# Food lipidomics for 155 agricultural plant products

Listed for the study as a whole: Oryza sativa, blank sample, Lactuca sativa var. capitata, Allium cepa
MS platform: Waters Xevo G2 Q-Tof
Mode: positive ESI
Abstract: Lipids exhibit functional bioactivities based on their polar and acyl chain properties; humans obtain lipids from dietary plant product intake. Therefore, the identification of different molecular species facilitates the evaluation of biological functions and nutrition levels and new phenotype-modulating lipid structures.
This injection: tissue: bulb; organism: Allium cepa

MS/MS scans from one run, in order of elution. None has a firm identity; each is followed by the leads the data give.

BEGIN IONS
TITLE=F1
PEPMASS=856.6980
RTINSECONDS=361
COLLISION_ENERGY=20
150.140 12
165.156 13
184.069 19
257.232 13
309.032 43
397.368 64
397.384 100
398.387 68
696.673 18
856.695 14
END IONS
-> C53H94NO7+; most likely C53H90O7 as [M+NH4]+. No structure assigned. Likely class: Steroids and steroid derivatives. (p = 0.76).
Peak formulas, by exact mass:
- 856.695 C53H94NO7+ precursor
- 696.673 C47H86NO2+
- 397.384 C29H49+
- 397.368 C25H49O3+
Chance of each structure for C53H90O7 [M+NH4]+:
- CCCCCC=CCC=CCCCCCCCC(=O)OCC1OC(OC2CCC3(C)C(=CCC4C3CCC3(C)C(C(C)CCC(CC)C(C)C)CCC43)C2)C(O)C(O)C1O, p=0.30
- Isofucosterol 3-O-[6-O-(9-Octadecenoyl)-b-glucopyranoside], CC=C(CCC(C)C1CCC2C3CC=C4CC(OC5OC(COC(=O)CCCCCCCC=CCCCCCCCC)C(O)C(O)C5O)CCC4(C)C3CCC12C)C(C)C, p=0.05
- something else, p=0.65

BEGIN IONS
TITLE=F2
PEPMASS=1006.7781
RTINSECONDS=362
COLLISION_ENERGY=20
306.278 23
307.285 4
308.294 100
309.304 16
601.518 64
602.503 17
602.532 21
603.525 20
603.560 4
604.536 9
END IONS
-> C59H109NO9P+; most likely C59H108NO9P as [M+H]+. No structure assigned. (p = 0.92).
Peak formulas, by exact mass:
- 601.518 C39H69O4+
- 308.294 C20H38NO+
- 306.278 C20H36NO+
Chance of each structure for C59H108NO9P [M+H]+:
- CCCCCC=CCC=CCCCCCCCC(=O)OC(COC(=O)CCCCCCCC=CCCCCCCCC)COP(=O)(O)OCCNC(=O)CCCCCCCC=CCCCCCCCC, p=0.26
- CCCC=CCC=CCCCCCCCC(=O)OCC(COP(=O)(O)OCCNC(=O)CCCCCCCC=CCCCCCCCC)OC(=O)CCCCCCCCCC=CCCCCCCCC, p=0.03
- something else, p=0.71

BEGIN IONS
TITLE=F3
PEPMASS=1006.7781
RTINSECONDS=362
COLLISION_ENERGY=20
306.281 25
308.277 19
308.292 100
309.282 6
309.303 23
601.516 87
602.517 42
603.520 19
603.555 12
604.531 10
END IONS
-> C59H109NO9P+; most likely C59H108NO9P as [M+H]+. No structure assigned. (p = 0.92).
Peak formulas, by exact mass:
- 604.531 C38H70NO4+
- 308.292 C20H38NO+
- 306.281 C20H36NO+
Chance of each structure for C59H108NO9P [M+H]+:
- CCCCCC=CCC=CCCCCCCCC(=O)OC(COC(=O)CCCCCCCC=CCCCCCCCC)COP(=O)(O)OCCNC(=O)CCCCCCCC=CCCCCCCCC, p=0.26
- CCCC=CCC=CCCCCCCCC(=O)OCC(COP(=O)(O)OCCNC(=O)CCCCCCCC=CCCCCCCCC)OC(=O)CCCCCCCCCC=CCCCCCCCC, p=0.03
- something else, p=0.71

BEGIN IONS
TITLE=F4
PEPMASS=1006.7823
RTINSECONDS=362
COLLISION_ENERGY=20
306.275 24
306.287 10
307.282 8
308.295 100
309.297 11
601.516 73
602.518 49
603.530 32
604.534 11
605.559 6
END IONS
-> C59H109NO9P+; most likely C59H108NO9P as [M+H]+. No structure assigned. (p = 0.94).
Peak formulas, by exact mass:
- 602.518 C38H68NO4+
- 308.295 C20H38NO+
Chance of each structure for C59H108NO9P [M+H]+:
- CCCCCC=CCC=CCCCCCCCC(=O)OC(COC(=O)CCCCCCCC=CCCCCCCCC)COP(=O)(O)OCCNC(=O)CCCCCCCC=CCCCCCCCC, p=0.26
- CCCC=CCC=CCCCCCCCC(=O)OCC(COP(=O)(O)OCCNC(=O)CCCCCCCC=CCCCCCCCC)OC(=O)CCCCCCCCCC=CCCCCCCCC, p=0.03
- something else, p=0.71

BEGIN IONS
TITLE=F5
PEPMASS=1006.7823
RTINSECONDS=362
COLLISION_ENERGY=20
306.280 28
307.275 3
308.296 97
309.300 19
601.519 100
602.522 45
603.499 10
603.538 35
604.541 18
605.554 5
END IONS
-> C59H109NO9P+; most likely C59H108NO9P as [M+H]+. No structure assigned. (p = 0.95).
Peak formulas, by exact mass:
- 605.554 C39H73O4+
- 603.538 C39H71O4+
- 603.499 C38H67O5+
- 601.519 C39H69O4+
- 308.296 C20H38NO+
- 306.280 C20H36NO+
Chance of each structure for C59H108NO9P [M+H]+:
- CCCCCC=CCC=CCCCCCCCC(=O)OC(COC(=O)CCCCCCCC=CCCCCCCCC)COP(=O)(O)OCCNC(=O)CCCCCCCC=CCCCCCCCC, p=0.26
- CCCC=CCC=CCCCCCCCC(=O)OCC(COP(=O)(O)OCCNC(=O)CCCCCCCC=CCCCCCCCC)OC(=O)CCCCCCCCCC=CCCCCCCCC, p=0.03
- something else, p=0.71

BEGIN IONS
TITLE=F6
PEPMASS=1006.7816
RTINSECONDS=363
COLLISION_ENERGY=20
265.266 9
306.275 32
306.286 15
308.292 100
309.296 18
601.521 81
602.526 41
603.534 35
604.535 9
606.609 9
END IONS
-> C59H109NO9P+; most likely C59H108NO9P as [M+H]+. No structure assigned. (p = 0.94).
Peak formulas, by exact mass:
- 603.534 C39H71O4+
- 602.526 C35H73NO4P+
- 601.521 C39H69O4+
- 308.292 C20H38NO+
Chance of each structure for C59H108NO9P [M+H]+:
- CCCCCC=CCC=CCCCCCCCC(=O)OC(COC(=O)CCCCCCCC=CCCCCCCCC)COP(=O)(O)OCCNC(=O)CCCCCCCC=CCCCCCCCC, p=0.26
- CCCC=CCC=CCCCCCCCC(=O)OCC(COP(=O)(O)OCCNC(=O)CCCCCCCC=CCCCCCCCC)OC(=O)CCCCCCCCCC=CCCCCCCCC, p=0.03
- something else, p=0.71

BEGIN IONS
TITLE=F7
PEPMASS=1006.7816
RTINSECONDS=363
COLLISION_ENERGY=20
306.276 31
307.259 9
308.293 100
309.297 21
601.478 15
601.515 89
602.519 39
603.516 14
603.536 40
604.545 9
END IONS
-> C59H109NO9P+; most likely C59H108NO9P as [M+H]+. No structure assigned. (p = 0.93).
Peak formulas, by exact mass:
- 603.536 C39H71O4+
- 308.293 C20H38NO+
- 306.276 C20H36NO+
Chance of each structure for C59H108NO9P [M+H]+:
- CCCCCC=CCC=CCCCCCCCC(=O)OC(COC(=O)CCCCCCCC=CCCCCCCCC)COP(=O)(O)OCCNC(=O)CCCCCCCC=CCCCCCCCC, p=0.26
- CCCC=CCC=CCCCCCCCC(=O)OCC(COP(=O)(O)OCCNC(=O)CCCCCCCC=CCCCCCCCC)OC(=O)CCCCCCCCCC=CCCCCCCCC, p=0.03
- something else, p=0.71

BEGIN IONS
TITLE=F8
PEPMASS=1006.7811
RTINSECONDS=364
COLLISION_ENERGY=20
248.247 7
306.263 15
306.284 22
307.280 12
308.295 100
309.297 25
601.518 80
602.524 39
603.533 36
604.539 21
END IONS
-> C59H109NO9P+; most likely C59H108NO9P as [M+H]+. No structure assigned. (p = 0.94).
Peak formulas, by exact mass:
- 601.518 C39H69O4+
- 308.295 C20H38NO+
- 306.263 C16H36NO4+
Chance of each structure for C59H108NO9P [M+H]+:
- CCCCCC=CCC=CCCCCCCCC(=O)OC(COC(=O)CCCCCCCC=CCCCCCCCC)COP(=O)(O)OCCNC(=O)CCCCCCCC=CCCCCCCCC, p=0.26
- CCCC=CCC=CCCCCCCCC(=O)OCC(COP(=O)(O)OCCNC(=O)CCCCCCCC=CCCCCCCCC)OC(=O)CCCCCCCCCC=CCCCCCCCC, p=0.03
- something else, p=0.71

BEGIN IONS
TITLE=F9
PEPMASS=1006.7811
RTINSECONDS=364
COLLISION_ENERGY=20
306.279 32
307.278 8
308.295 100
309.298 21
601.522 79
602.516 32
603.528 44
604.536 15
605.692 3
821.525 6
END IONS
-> C59H109NO9P+; most likely C59H108NO9P as [M+H]+. No structure assigned. (p = 0.95).
Peak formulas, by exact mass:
- 602.516 C38H68NO4+
- 601.522 C39H69O4+
- 308.295 C20H38NO+
- 306.279 C20H36NO+
Chance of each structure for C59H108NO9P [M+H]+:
- CCCCCC=CCC=CCCCCCCCC(=O)OC(COC(=O)CCCCCCCC=CCCCCCCCC)COP(=O)(O)OCCNC(=O)CCCCCCCC=CCCCCCCCC, p=0.26
- CCCC=CCC=CCCCCCCCC(=O)OCC(COP(=O)(O)OCCNC(=O)CCCCCCCC=CCCCCCCCC)OC(=O)CCCCCCCCCC=CCCCCCCCC, p=0.03
- something else, p=0.71

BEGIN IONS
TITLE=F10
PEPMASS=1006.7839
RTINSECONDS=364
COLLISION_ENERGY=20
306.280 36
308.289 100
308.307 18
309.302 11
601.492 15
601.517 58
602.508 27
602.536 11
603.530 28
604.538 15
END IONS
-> Composition C59H109NO9P+; not identified further. (p = 0.95).
Peak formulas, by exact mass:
- 604.538 C35H75NO4P+
- 601.492 C35H70O5P+
- 306.280 C20H36NO+

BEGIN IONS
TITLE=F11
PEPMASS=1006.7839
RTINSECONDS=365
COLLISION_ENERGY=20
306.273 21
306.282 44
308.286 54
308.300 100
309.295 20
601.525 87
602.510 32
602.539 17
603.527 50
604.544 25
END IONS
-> Tentative composition C59H109NO9P+. (p = 0.52).
Peak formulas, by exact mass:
- 601.525 C39H69O4+
- 306.282 C20H36NO+
Chance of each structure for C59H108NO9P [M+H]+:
- CCCCCC=CCC=CCCCCCCCC(=O)OC(COC(=O)CCCCC=CCCCCCCCCCCC)COP(=O)(O)OCCNC(=O)CCCCCCCCCC=CCCCCCC, p=0.05
- CCCCCC=CCC=CCCCCCCCC(=O)OC(COC(=O)CCCCCCCC=CCCCCCCCC)COP(=O)(O)OCCNC(=O)CCCCCCCC=CCCCCCCCC, p=0.04
- CCCCCC=CCC=CCCCCCCCC(=O)OC(COC(=O)CCCCC=CCCCCCCCCCCC)COP(=O)(O)OCCNC(=O)CCCCCCCC=CCCCCCCCC, p=0.04
- CCCCCC=CCC=CCCCCCCCC(=O)OC(COC(=O)CCCCCCCCCC=CCCCCCC)COP(=O)(O)OCCNC(=O)CCCCCCCC=CCCCCCCCC, p=0.04
- CCCCCC=CCC=CCCCCCCCC(=O)OC(COC(=O)CCCCCCCCCC=CCCCCCC)COP(=O)(O)OCCNC(=O)CCCCCCCCCC=CCCCCCC, p=0.04
- something else, p=0.79

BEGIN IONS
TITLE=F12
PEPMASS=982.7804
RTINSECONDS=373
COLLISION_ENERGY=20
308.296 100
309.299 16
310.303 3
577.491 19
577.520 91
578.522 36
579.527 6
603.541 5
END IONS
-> C57H109NO9P+; most likely C57H108NO9P as [M+H]+. No structure assigned. Likely class: Glycerophospholipids. (p = 0.92).
Peak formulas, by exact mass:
- 603.541 C39H71O4+
- 577.520 C37H69O4+
- 308.296 C20H38NO+
Chance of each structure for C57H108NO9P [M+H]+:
- CCCCCCCCC=CCCCCCCCC(=O)NCCOP(=O)(O)OCC(COC(=O)CCCCCCCCCCCCCCC)OC(=O)CCCCCCCC=CCCCCCCCC, p=0.12
- CCCCCCCCC=CCCCCCCCC(=O)NCCOP(=O)(O)OCC(COC(=O)CCCCCCCC=CCCCCCCCC)OC(=O)CCCCCCCCCCCCCCC, p=0.12
- CCCCC=CCCCCCCCC(=O)OC(COC(=O)CCCCCCCCCCCCCCCCCCC)COP(=O)(O)OCCNC(=O)CCCCCCCCCC=CCCCCCC, p=0.04
- something else, p=0.72

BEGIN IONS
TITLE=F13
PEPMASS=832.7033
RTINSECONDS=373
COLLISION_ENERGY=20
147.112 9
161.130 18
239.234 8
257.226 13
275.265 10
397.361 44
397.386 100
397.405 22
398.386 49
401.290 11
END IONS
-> Likely Sitoindoside I, CCCCCCCCCCCCCCCC(=O)OCC1OC(OC2CCC3(C)C(=CCC4C3CCC3(C)C(C(C)CCC(CC)C(C)C)CCC43)C2)C(O)C(O)C1O or a close isomer (C51H90O7, [M+NH4]+). (p = 0.76).
Peak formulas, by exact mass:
- 401.290 C22H41O6+
- 397.405 C26H53O2+
- 397.386 C29H49+
- 257.226 C19H29+
- 239.234 C16H31O+
Chance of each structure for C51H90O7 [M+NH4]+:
- Sitoindoside I, CCCCCCCCCCCCCCCC(=O)OCC1OC(OC2CCC3(C)C(=CCC4C3CCC3(C)C(C(C)CCC(CC)C(C)C)CCC43)C2)C(O)C(O)C1O, p=0.46
- something else, p=0.54

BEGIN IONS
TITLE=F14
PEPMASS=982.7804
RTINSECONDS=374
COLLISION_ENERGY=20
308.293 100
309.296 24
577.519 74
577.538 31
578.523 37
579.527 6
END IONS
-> C57H109NO9P+; most likely C57H108NO9P as [M+H]+. No structure assigned. (p = 0.92).
Peak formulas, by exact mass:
- 577.538 C34H74O4P+
- 577.519 C37H69O4+
- 308.293 C20H38NO+
Chance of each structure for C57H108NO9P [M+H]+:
- CCCCCCCCC=CCCCCCCCC(=O)NCCOP(=O)(O)OCC(COC(=O)CCCCCCCCCCCCCCC)OC(=O)CCCCCCCC=CCCCCCCCC, p=0.12
- CCCCCCCCC=CCCCCCCCC(=O)NCCOP(=O)(O)OCC(COC(=O)CCCCCCCC=CCCCCCCCC)OC(=O)CCCCCCCCCCCCCCC, p=0.12
- CCCCC=CCCCCCCCC(=O)OC(COC(=O)CCCCCCCCCCCCCCCCCCC)COP(=O)(O)OCCNC(=O)CCCCCCCCCC=CCCCCCC, p=0.04
- something else, p=0.72

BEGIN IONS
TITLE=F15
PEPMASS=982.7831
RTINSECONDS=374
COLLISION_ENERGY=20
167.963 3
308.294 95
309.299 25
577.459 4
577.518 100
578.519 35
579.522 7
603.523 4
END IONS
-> C57H109NO9P+; most likely C57H108NO9P as [M+H]+. No structure assigned. (p = 0.93).
Peak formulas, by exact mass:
- 577.518 C37H69O4+
- 577.459 C32H66O6P+
- 308.294 C20H38NO+
Chance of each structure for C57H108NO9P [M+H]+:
- CCCCCCCCC=CCCCCCCCC(=O)NCCOP(=O)(O)OCC(COC(=O)CCCCCCCCCCCCCCC)OC(=O)CCCCCCCC=CCCCCCCCC, p=0.12
- CCCCCCCCC=CCCCCCCCC(=O)NCCOP(=O)(O)OCC(COC(=O)CCCCCCCC=CCCCCCCCC)OC(=O)CCCCCCCCCCCCCCC, p=0.12
- CCCCC=CCCCCCCCC(=O)OC(COC(=O)CCCCCCCCCCCCCCCCCCC)COP(=O)(O)OCCNC(=O)CCCCCCCCCC=CCCCCCC, p=0.04
- something else, p=0.72

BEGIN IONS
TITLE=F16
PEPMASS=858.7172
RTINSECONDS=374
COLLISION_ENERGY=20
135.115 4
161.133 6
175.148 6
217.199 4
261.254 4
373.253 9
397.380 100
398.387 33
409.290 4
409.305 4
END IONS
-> Likely Sitoindoside II, CCCCCCCCC=CCCCCCCCC(=O)OCC1OC(OC2CCC3(C)C(=CCC4C3CCC3(C)C(C(C)CCC(CC)C(C)C)CCC43)C2)C(O)C(O)C1O or a close isomer (C53H92O7, [M+NH4]+). (p = 0.76).
Peak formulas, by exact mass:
- 397.380 C29H49+
- 373.253 C27H33O+
- 175.148 C13H19+
- 161.133 C12H17+
Chance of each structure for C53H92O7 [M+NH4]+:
- Sitoindoside II, CCCCCCCCC=CCCCCCCCC(=O)OCC1OC(OC2CCC3(C)C(=CCC4C3CCC3(C)C(C(C)CCC(CC)C(C)C)CCC43)C2)C(O)C(O)C1O, p=0.41
- CCCCCCCCCC=CCCCCCCCC(=O)OCC1OC(OC2CCC3(C)C(=CCC4C3CCC3(C)C(C(C)CCC(C)C(C)C)CCC43)C2)C(O)C(O)C1O, p=0.05
- CCCCCCCCCCCCCCCCCCC(=O)OCC1OC(OC2CCC3(C)C(=CCC4C3CCC3(C)C(C(C)C=CC(C)C(C)C)CCC43)C2)C(O)C(O)C1O, p=0.04
- something else, p=0.50

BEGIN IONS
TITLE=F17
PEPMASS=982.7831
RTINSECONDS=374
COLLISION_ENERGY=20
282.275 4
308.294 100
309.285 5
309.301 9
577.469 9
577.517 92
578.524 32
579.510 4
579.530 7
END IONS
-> C57H109NO9P+; most likely C57H108NO9P as [M+H]+. No structure assigned. (p = 0.93).
Peak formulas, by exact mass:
- 308.294 C20H38NO+
Chance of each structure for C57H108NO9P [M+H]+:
- CCCCCCCCC=CCCCCCCCC(=O)NCCOP(=O)(O)OCC(COC(=O)CCCCCCCCCCCCCCC)OC(=O)CCCCCCCC=CCCCCCCCC, p=0.12
- CCCCCCCCC=CCCCCCCCC(=O)NCCOP(=O)(O)OCC(COC(=O)CCCCCCCC=CCCCCCCCC)OC(=O)CCCCCCCCCCCCCCC, p=0.12
- CCCCC=CCCCCCCCC(=O)OC(COC(=O)CCCCCCCCCCCCCCCCCCC)COP(=O)(O)OCCNC(=O)CCCCCCCCCC=CCCCCCC, p=0.04
- something else, p=0.72

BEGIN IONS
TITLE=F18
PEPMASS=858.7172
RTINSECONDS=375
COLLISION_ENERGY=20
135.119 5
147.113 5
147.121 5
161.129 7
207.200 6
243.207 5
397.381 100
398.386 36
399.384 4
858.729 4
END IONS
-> [M+NH4]+ of C53H92O7; a weak lead is Sitoindoside II, CCCCCCCCC=CCCCCCCCC(=O)OCC1OC(OC2CCC3(C)C(=CCC4C3CCC3(C)C(C(C)CCC(CC)C(C)C)CCC43)C2)C(O)C(O)C1O or something close to it. (p = 0.67).
Peak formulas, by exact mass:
- 397.381 C29H49+
Chance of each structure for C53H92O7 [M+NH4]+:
- Sitoindoside II, CCCCCCCCC=CCCCCCCCC(=O)OCC1OC(OC2CCC3(C)C(=CCC4C3CCC3(C)C(C(C)CCC(CC)C(C)C)CCC43)C2)C(O)C(O)C1O, p=0.67
- CCCCCCCCCCCCCCCCCCC(=O)OCC1OC(OC2CCC3(C)C(=CCC4C3CCC3(C)C(C(C)C=CC(C)C(C)C)CCC43)C2)C(O)C(O)C1O, p=0.04
- C=C(C)C(CC)CCC(C)C1CCC2C3CC=C4CC(OC5OC(COC(=O)CCCCCCCCCCCCCCCCC)C(O)C(O)C5O)CCC4(C)C3CCC12C, p=0.04
- something else, p=0.25

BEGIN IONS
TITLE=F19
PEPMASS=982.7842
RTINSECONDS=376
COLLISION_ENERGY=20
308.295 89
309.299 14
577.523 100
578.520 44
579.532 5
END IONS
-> C57H109NO9P+; most likely C57H108NO9P as [M+H]+. No structure assigned. (p = 0.93).
Peak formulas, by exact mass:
- 577.523 C37H69O4+
- 308.295 C20H38NO+
Chance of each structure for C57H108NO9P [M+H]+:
- CCCCCCCCC=CCCCCCCCC(=O)NCCOP(=O)(O)OCC(COC(=O)CCCCCCCCCCCCCCC)OC(=O)CCCCCCCC=CCCCCCCCC, p=0.12
- CCCCCCCCC=CCCCCCCCC(=O)NCCOP(=O)(O)OCC(COC(=O)CCCCCCCC=CCCCCCCCC)OC(=O)CCCCCCCCCCCCCCC, p=0.12
- CCCCC=CCCCCCCCC(=O)OC(COC(=O)CCCCCCCCCCCCCCCCCCC)COP(=O)(O)OCCNC(=O)CCCCCCCCCC=CCCCCCC, p=0.04
- something else, p=0.72

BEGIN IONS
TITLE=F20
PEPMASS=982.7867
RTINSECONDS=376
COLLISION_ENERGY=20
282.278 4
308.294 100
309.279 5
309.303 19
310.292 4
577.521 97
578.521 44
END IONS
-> C57H109NO9P+; most likely C57H108NO9P as [M+H]+. No structure assigned. Likely class: Glycerophospholipids. (p = 0.93).
Peak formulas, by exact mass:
- 577.521 C37H69O4+
- 309.279 C20H37O2+
- 308.294 C20H38NO+
- 282.278 C18H36NO+
Chance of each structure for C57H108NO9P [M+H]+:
- CCCCCCCCC=CCCCCCCCC(=O)NCCOP(=O)(O)OCC(COC(=O)CCCCCCCCCCCCCCC)OC(=O)CCCCCCCC=CCCCCCCCC, p=0.12
- CCCCCCCCC=CCCCCCCCC(=O)NCCOP(=O)(O)OCC(COC(=O)CCCCCCCC=CCCCCCCCC)OC(=O)CCCCCCCCCCCCCCC, p=0.12
- CCCCC=CCCCCCCCC(=O)OC(COC(=O)CCCCCCCCCCCCCCCCCCC)COP(=O)(O)OCCNC(=O)CCCCCCCCCC=CCCCCCC, p=0.04
- something else, p=0.72

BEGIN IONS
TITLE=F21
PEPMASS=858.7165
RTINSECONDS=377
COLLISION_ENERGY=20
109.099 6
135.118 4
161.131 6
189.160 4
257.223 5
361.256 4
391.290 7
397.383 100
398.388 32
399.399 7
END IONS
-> Likely Sitoindoside II, CCCCCCCCC=CCCCCCCCC(=O)OCC1OC(OC2CCC3(C)C(=CCC4C3CCC3(C)C(C(C)CCC(CC)C(C)C)CCC43)C2)C(O)C(O)C1O or a close isomer (C53H92O7, [M+NH4]+). (p = 0.76).
Peak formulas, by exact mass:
- 399.399 C29H51+
- 397.383 C29H49+
- 161.131 C12H17+
Chance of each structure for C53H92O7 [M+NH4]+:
- Sitoindoside II, CCCCCCCCC=CCCCCCCCC(=O)OCC1OC(OC2CCC3(C)C(=CCC4C3CCC3(C)C(C(C)CCC(CC)C(C)C)CCC43)C2)C(O)C(O)C1O, p=0.21
- CCCCCCCCCC=CCCCCCCCC(=O)OCC1OC(OC2CCC3(C)C(=CCC4C3CCC3(C)C(C(C)CCC(C)C(C)C)CCC43)C2)C(O)C(O)C1O, p=0.06
- CCCCCCCCCCCCCCCCCCC(=O)OCC1OC(OC2CCC3(C)C(=CCC4C3CCC3(C)C(C(C)C=CC(C)C(C)C)CCC43)C2)C(O)C(O)C1O, p=0.05
- C=C(C)C(CC)CCC(C)C1CCC2C3CC=C4CC(OC5OC(COC(=O)CCCCCCCCCCCCCCCCC)C(O)C(O)C5O)CCC4(C)C3CCC12C, p=0.04
- something else, p=0.64

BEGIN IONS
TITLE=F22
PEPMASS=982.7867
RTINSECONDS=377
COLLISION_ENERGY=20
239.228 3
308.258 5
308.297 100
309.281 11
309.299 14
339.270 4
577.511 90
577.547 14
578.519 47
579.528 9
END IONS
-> C57H109NO9P+; most likely C57H108NO9P as [M+H]+. No structure assigned. (p = 0.91).
Peak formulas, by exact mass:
- 309.281 C20H37O2+
- 308.297 C20H38NO+
- 308.258 C19H34NO2+
Chance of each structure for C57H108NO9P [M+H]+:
- CCCCCCCCC=CCCCCCCCC(=O)NCCOP(=O)(O)OCC(COC(=O)CCCCCCCCCCCCCCC)OC(=O)CCCCCCCC=CCCCCCCCC, p=0.12
- CCCCCCCCC=CCCCCCCCC(=O)NCCOP(=O)(O)OCC(COC(=O)CCCCCCCC=CCCCCCCCC)OC(=O)CCCCCCCCCCCCCCC, p=0.12
- CCCCC=CCCCCCCCC(=O)OC(COC(=O)CCCCCCCCCCCCCCCCCCC)COP(=O)(O)OCCNC(=O)CCCCCCCCCC=CCCCCCC, p=0.04
- something else, p=0.72

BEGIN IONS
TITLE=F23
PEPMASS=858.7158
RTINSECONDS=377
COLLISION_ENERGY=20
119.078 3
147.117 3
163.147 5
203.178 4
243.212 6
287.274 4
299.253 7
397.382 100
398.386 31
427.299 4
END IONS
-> [M+NH4]+ of C53H92O7; a weak lead is Sitoindoside II, CCCCCCCCC=CCCCCCCCC(=O)OCC1OC(OC2CCC3(C)C(=CCC4C3CCC3(C)C(C(C)CCC(CC)C(C)C)CCC43)C2)C(O)C(O)C1O or something close to it. (p = 0.53).
Peak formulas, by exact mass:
- 427.299 C31H39O+
- 397.382 C29H49+
- 243.212 C18H27+
- 203.178 C15H23+
- 163.147 C12H19+
Chance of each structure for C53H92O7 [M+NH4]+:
- Sitoindoside II, CCCCCCCCC=CCCCCCCCC(=O)OCC1OC(OC2CCC3(C)C(=CCC4C3CCC3(C)C(C(C)CCC(CC)C(C)C)CCC43)C2)C(O)C(O)C1O, p=0.53
- CCCCCCCCCCCCCCCCCCC(=O)OCC1OC(OC2CCC3(C)C(=CCC4C3CCC3(C)C(C(C)C=CC(C)C(C)C)CCC43)C2)C(O)C(O)C1O, p=0.07
- C=C(C)C(CC)CCC(C)C1CCC2C3CC=C4CC(OC5OC(COC(=O)CCCCCCCCCCCCCCCCC)C(O)C(O)C5O)CCC4(C)C3CCC12C, p=0.04
- CCCCCCCCCC=CCCCCCCCC(=O)OCC1OC(OC2CCC3(C)C(=CCC4C3CCC3(C)C(C(C)CCC(C)C(C)C)CCC43)C2)C(O)C(O)C1O, p=0.03
- something else, p=0.33

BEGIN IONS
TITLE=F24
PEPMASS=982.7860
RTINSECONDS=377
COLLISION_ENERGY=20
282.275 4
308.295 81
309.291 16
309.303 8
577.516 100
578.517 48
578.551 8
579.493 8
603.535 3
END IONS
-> C57H109NO9P+; most likely C57H108NO9P as [M+H]+. No structure assigned. (p = 0.91).
Peak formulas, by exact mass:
- 578.551 C37H72NO3+
- 308.295 C20H38NO+
Chance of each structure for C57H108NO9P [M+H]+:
- CCCCCCCCC=CCCCCCCCC(=O)NCCOP(=O)(O)OCC(COC(=O)CCCCCCCCCCCCCCC)OC(=O)CCCCCCCC=CCCCCCCCC, p=0.12
- CCCCCCCCC=CCCCCCCCC(=O)NCCOP(=O)(O)OCC(COC(=O)CCCCCCCC=CCCCCCCCC)OC(=O)CCCCCCCCCCCCCCC, p=0.12
- CCCCC=CCCCCCCCC(=O)OC(COC(=O)CCCCCCCCCCCCCCCCCCC)COP(=O)(O)OCCNC(=O)CCCCCCCCCC=CCCCCCC, p=0.04
- something else, p=0.72

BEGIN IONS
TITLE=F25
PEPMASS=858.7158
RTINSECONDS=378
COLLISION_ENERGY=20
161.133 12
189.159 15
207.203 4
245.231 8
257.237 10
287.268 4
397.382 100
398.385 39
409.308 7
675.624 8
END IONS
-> Likely Sitoindoside II, CCCCCCCCC=CCCCCCCCC(=O)OCC1OC(OC2CCC3(C)C(=CCC4C3CCC3(C)C(C(C)CCC(CC)C(C)C)CCC43)C2)C(O)C(O)C1O or a close isomer (C53H92O7, [M+NH4]+). Likely class: Steroids and steroid derivatives. (p = 0.76).
Peak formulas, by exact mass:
- 675.624 C44H83O4+
- 409.308 C28H41O2+
- 397.382 C29H49+
- 161.133 C12H17+
Chance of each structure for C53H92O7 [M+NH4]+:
- Sitoindoside II, CCCCCCCCC=CCCCCCCCC(=O)OCC1OC(OC2CCC3(C)C(=CCC4C3CCC3(C)C(C(C)CCC(CC)C(C)C)CCC43)C2)C(O)C(O)C1O, p=0.24
- CCCCCCCCCC=CCCCCCCCC(=O)OCC1OC(OC2CCC3(C)C(=CCC4C3CCC3(C)C(C(C)CCC(C)C(C)C)CCC43)C2)C(O)C(O)C1O, p=0.04
- CCCCCCCCCCCCCCCCCCC(=O)OCC1OC(OC2CCC3(C)C(=CCC4C3CCC3(C)C(C(C)C=CC(C)C(C)C)CCC43)C2)C(O)C(O)C1O, p=0.03
- something else, p=0.69

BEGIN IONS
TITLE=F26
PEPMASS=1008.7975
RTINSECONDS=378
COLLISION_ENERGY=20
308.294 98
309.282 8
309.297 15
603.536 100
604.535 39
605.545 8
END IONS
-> C59H111NO9P+; most likely C59H110NO9P as [M+H]+. No structure assigned. (p = 0.97).
Peak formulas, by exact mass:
- 603.536 C39H71O4+
- 308.294 C20H38NO+
Chance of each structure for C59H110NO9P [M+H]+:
- CCCCCCC=CCCCCCCCCCC(=O)NCCOP(=O)(O)OCC(COC(=O)CCCCCCCC=CCCCCCCCC)OC(=O)CCCCCCCC=CCCCCCCCC, p=0.30
- CCCCCCC=CCCCCCCCCCC(=O)NCCOP(=O)(O)OCC(COC(=O)CCCCCCCCCC=CCCCCCCCC)OC(=O)CCCCCCCC=CCCCCCC, p=0.03
- something else, p=0.67

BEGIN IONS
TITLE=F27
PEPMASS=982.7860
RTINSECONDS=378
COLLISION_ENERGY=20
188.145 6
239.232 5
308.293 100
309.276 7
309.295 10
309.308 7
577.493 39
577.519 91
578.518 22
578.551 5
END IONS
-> C57H109NO9P+; most likely C57H108NO9P as [M+H]+. No structure assigned. (p = 0.89).
Peak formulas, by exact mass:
- 578.551 C37H72NO3+
- 577.519 C37H69O4+
- 577.493 C33H70O5P+
- 309.276 C20H37O2+
- 308.293 C20H38NO+
- 188.145 C13H18N+
Chance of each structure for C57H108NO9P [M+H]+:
- CCCCCCCCC=CCCCCCCCC(=O)NCCOP(=O)(O)OCC(COC(=O)CCCCCCCCCCCCCCC)OC(=O)CCCCCCCC=CCCCCCCCC, p=0.12
- CCCCCCCCC=CCCCCCCCC(=O)NCCOP(=O)(O)OCC(COC(=O)CCCCCCCC=CCCCCCCCC)OC(=O)CCCCCCCCCCCCCCC, p=0.12
- CCCCC=CCCCCCCCC(=O)OC(COC(=O)CCCCCCCCCCCCCCCCCCC)COP(=O)(O)OCCNC(=O)CCCCCCCCCC=CCCCCCC, p=0.04
- something else, p=0.72

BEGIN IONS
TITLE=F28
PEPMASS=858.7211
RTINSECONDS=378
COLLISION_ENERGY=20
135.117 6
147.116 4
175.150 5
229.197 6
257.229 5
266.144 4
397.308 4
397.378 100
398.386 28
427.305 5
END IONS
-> Composition C53H96NO7+; not identified further. Much of the strong signal is not assigned to this ion.

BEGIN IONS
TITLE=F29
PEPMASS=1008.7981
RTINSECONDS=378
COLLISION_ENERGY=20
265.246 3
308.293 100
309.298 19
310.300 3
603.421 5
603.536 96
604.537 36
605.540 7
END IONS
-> C59H111NO9P+; most likely C59H110NO9P as [M+H]+. No structure assigned. (p = 0.97).
Peak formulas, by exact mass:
- 603.536 C39H71O4+
- 308.293 C20H38NO+
Chance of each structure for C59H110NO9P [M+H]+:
- CCCCCCC=CCCCCCCCCCC(=O)NCCOP(=O)(O)OCC(COC(=O)CCCCCCCC=CCCCCCCCC)OC(=O)CCCCCCCC=CCCCCCCCC, p=0.30
- CCCCCCC=CCCCCCCCCCC(=O)NCCOP(=O)(O)OCC(COC(=O)CCCCCCCCCC=CCCCCCCCC)OC(=O)CCCCCCCC=CCCCCCC, p=0.03
- something else, p=0.67

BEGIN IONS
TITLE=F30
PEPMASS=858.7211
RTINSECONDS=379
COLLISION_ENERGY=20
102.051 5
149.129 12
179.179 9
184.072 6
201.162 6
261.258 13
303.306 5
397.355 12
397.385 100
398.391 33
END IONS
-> [M+NH4]+ of C53H92O7; a weak lead is Sitoindoside II, CCCCCCCCC=CCCCCCCCC(=O)OCC1OC(OC2CCC3(C)C(=CCC4C3CCC3(C)C(C(C)CCC(CC)C(C)C)CCC43)C2)C(O)C(O)C1O or something close to it. (p = 0.53).
Peak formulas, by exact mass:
- 397.385 C29H49+
- 303.306 C22H39+
- 261.258 C19H33+
- 201.162 C15H21+
- 179.179 C13H23+
Chance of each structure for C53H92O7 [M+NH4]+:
- Sitoindoside II, CCCCCCCCC=CCCCCCCCC(=O)OCC1OC(OC2CCC3(C)C(=CCC4C3CCC3(C)C(C(C)CCC(CC)C(C)C)CCC43)C2)C(O)C(O)C1O, p=0.53
- CCCCCCCCCC=CCCCCCCCC(=O)OCC1OC(OC2CCC3(C)C(=CCC4C3CCC3(C)C(C(C)CCC(C)C(C)C)CCC43)C2)C(O)C(O)C1O, p=0.06
- CCCCCCCCCCCCCCCCCCC(=O)OCC1OC(OC2CCC3(C)C(=CCC4C3CCC3(C)C(C(C)C=CC(C)C(C)C)CCC43)C2)C(O)C(O)C1O, p=0.06
- something else, p=0.35
